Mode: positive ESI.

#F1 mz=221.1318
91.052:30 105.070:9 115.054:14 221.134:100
Best ion formula, uncertain: C17H17+. RT 335 s.

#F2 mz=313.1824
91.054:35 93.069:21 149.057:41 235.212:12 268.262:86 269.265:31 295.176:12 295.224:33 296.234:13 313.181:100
By mass alone: 93.069 C7H9+, 91.054 C7H7+. Commonly read as 91.054 (benzyl or tropylium), though other structures fit. RT 335 s.

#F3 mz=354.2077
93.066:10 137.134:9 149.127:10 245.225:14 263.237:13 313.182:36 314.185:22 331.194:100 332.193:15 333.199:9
By mass alone: 149.127 C6H17N2O2+, 137.134 C10H17+. RT 336 s.

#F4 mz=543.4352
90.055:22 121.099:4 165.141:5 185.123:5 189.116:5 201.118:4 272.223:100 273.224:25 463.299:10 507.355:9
Best ion formula, uncertain: C30H59N2O6+. Confidence 0.63. RT 346 s.
Peaks:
- 90.055: C3H8NO2+
- 272.223: C15H30NO3+

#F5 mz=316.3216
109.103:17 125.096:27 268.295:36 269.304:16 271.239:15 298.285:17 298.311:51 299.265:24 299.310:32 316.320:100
Best ion formula, uncertain: C19H42NO2+. RT 363 s.

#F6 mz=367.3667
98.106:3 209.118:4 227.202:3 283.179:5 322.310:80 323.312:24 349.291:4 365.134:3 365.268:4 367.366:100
Likely formula C23H46N2O ([M+H]+, ion C23H47N2O+). Confidence 0.85. RT 376 s.
Peaks:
- 322.310: C21H40NO+ (C2H7N lost)
- 367.366: C23H47N2O+ precursor
Candidates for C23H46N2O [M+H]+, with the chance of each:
- N-[3-(dimethylamino)propyl]octadec-9-enamide, CCCCCCCCC=CCCCCCCCC(=O)NCCCN(C)C 0.20
- other 0.80

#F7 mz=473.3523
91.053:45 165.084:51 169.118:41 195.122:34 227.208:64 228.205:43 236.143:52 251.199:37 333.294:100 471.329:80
No annotation. RT 376 s.

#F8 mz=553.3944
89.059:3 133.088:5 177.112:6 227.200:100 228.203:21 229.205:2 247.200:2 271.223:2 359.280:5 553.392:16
Likely formula C28H56O10 ([M+H]+, ion C28H57O10+). A better scan would help confirm this. Confidence 0.70. RT 380 s.
Peaks:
- 177.112: C8H17O4+
- 227.200: C14H27O2+
- 359.280: C20H39O5+
- 553.392: C28H57O10+ precursor
Candidates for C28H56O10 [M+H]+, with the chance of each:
- CCCCCCCCCCCC(=O)OCCOCCOCCOCCOCCOCCOCCOCCO 0.24
- other 0.76

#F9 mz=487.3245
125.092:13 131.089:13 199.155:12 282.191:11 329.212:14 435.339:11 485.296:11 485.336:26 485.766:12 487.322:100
Best ion formula, uncertain: C24H48NaO8+. Another ion of the same compound would help confirm this. RT 383 s.

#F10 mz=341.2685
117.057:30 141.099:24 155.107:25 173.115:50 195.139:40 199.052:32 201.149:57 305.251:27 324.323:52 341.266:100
Best ion formula, uncertain: C20H37O4+. Much of the strong signal is not assigned to this ion. RT 389 s.

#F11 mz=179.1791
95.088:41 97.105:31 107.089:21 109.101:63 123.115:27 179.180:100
The ion is C13H23+. RT 393 s.

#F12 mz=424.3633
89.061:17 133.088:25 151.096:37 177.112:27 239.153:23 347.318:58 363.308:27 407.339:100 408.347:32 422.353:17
Best ion formula, uncertain: C22H50NO6+. Confidence 0.58. RT 403 s.
Peaks:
- 151.096: C6H15O4+
- 347.318: C20H43O4+ (C2H7NO2 lost)
- 363.308: C20H43O5+ (C2H7NO lost)
- 407.339: C22H47O6+ (NH3 lost)

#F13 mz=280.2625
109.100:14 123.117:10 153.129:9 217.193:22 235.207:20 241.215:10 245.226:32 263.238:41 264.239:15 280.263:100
A weak lead: FA 18:2 amide, C18H33NO, [M+H]+. Confidence 0.55. RT 409 s.
Peaks:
- 109.100: C8H13+
- 123.117: C9H15+
- 217.193: C16H25+ (C2H9NO lost)
- 235.207: C16H27O+ (C2H7N lost)
- 245.226: C18H29+ (H2O + NH3 lost)
- 263.238: C18H31O+ (NH3 lost)
- 280.263: C18H34NO+ precursor

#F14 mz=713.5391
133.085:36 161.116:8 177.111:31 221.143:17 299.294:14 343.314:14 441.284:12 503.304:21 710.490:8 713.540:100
Best ion formula, uncertain: C37H77O12+. Likely class: Organooxygen compounds. Confidence 0.82. RT 456 s.
Peaks:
- 133.085: C6H13O3+
- 161.116: C8H17O3+
- 177.111: C8H17O4+
- 299.294: C19H39O2+
- 503.304: C22H47O12+
- 713.540: C37H77O12+ precursor
Candidates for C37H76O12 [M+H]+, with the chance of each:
- CCCCCCCCCCCCCCCOCCOCCOCCOCCOCCOCCOCCOCCOCCOCCOCCO 0.37
- CCCCCCCCOC(C)(COCCOCCOCCOCCOCCOCCOCCOCCOCCO)OCCCCCCCC 0.08
- other 0.55

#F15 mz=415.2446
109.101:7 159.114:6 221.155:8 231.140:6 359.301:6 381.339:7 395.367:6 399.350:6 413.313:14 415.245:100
By mass alone: 109.101 C8H13+. RT 469 s.

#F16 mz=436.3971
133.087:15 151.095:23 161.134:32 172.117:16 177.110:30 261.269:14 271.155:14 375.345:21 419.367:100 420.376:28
Best ion formula, uncertain: C24H54NO5+. A better scan would help confirm this. RT 483 s.

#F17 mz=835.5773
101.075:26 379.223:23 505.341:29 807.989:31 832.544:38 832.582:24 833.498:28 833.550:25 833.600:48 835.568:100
Best ion formula, uncertain: C42H84NaO14+. Another ion of the same compound would help confirm this. RT 487 s.

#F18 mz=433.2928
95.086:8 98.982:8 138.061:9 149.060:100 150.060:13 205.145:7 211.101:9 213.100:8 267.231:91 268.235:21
Best ion formula, uncertain: C26H41O5+. Another ion of the same compound would help confirm this. Confidence 0.51. RT 491 s.
Peaks:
- 95.086: C7H11+
- 149.060: C9H9O2+
- 267.231: C17H31O2+

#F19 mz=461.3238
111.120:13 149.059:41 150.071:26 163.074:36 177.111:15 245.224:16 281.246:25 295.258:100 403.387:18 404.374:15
Not annotated. RT 517 s.

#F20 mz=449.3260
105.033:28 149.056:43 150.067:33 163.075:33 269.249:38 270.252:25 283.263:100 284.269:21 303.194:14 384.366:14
Best ion formula, uncertain: C27H45O5+. Confidence 0.76. RT 525 s.
Peaks:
- 105.033: C7H5O+
- 163.075: C10H11O2+
- 269.249: C17H33O2+
- 283.263: C18H35O2+
- 303.194: C19H27O3+

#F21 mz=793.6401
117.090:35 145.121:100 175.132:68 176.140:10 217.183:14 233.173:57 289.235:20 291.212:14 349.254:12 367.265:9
Not annotated. RT 533 s.

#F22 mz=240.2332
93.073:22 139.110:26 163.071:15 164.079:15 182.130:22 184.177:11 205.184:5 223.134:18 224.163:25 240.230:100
Best ion formula, uncertain: C15H30NO+. A better scan would help confirm this. Much of the strong signal is not assigned to this ion. RT 538 s.

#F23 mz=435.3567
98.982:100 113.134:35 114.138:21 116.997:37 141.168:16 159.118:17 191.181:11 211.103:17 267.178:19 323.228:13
Likely formula C24H51O4P ([M+H]+, ion C24H52O4P+). Much of the strong signal is not assigned to this ion. RT 540 s.

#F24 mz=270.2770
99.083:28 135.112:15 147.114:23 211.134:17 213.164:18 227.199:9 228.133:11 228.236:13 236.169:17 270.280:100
Best ion formula, uncertain: C17H36NO+. A better scan would help confirm this. Much of the strong signal is not assigned to this ion. RT 543 s.

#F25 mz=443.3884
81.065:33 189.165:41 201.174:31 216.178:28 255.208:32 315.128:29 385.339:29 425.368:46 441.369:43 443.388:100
The ion is C30H51O2+. A better scan would help confirm this. Much of the strong signal is not assigned to this ion. RT 546 s.

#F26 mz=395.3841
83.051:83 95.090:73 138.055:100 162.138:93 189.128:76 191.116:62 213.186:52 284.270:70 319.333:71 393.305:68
By mass alone: 138.055 C7H8NO2+. RT 547 s.

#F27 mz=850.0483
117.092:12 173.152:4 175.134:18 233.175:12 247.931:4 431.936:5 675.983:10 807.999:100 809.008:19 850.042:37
Mass differences fit C3H6 to 807.999. By mass alone: 117.092 C6H13O2+. RT 559 s.

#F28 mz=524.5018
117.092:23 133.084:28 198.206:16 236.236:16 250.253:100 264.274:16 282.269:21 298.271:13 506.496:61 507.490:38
Likely formula C33H65NO3 ([M+H]+, ion C33H66NO3+). Confidence 0.93. RT 581 s.
Peaks:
- 117.092: C6H13O2+
- 236.236: C16H30N+
- 250.253: C17H32N+
- 506.496: C33H64NO2+ (H2O lost)

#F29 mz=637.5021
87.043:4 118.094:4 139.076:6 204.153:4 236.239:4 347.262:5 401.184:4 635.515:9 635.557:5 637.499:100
By mass alone: 87.043 C4H7O2+. RT 585 s.

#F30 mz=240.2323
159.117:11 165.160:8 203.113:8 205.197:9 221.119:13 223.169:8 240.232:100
Best ion formula, uncertain: C15H30NO+. A better scan would help confirm this. RT 588 s.

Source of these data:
Sample origin: Homo sapiens
Mass spectrometer: maXis
Preparation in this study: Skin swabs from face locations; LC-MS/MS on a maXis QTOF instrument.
Time: day 1, 24 hours after first use
Material: facial skin swab
Treatment: Colgate facial cleanser
Study: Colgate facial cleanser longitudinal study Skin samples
